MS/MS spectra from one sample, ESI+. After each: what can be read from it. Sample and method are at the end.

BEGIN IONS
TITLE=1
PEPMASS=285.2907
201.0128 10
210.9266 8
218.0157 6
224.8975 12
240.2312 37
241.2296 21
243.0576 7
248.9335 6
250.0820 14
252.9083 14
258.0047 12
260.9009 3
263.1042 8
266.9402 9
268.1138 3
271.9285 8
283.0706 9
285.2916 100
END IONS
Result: Tentative composition C17H37N2O+. This scan alone may not settle the call. Elutes at 4.7 min.

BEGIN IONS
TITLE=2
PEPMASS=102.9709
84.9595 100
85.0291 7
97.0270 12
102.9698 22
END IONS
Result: Likely inorganic or metal-containing ion. Estimated probability 0.80. Elutes at 4.8 min.

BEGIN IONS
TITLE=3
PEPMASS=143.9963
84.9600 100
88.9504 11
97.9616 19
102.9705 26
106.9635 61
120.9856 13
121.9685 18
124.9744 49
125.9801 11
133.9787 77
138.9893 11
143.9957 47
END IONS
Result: Likely inorganic or metal-containing ion. Estimated probability 0.80. Elutes at 4.8 min.

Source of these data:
Species: Homo sapiens
Mass spectrometer: maXis
Study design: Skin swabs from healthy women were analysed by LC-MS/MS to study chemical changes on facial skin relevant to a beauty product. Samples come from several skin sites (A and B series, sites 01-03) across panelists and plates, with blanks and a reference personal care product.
Sample: material: facial skin swab; method: C18 reverse phase, ESI positive, maXis; extract: ethanol-water 1:1; clinical group: healthy
Dataset: Shiseido skin samples
Keywords: skin, beauty products
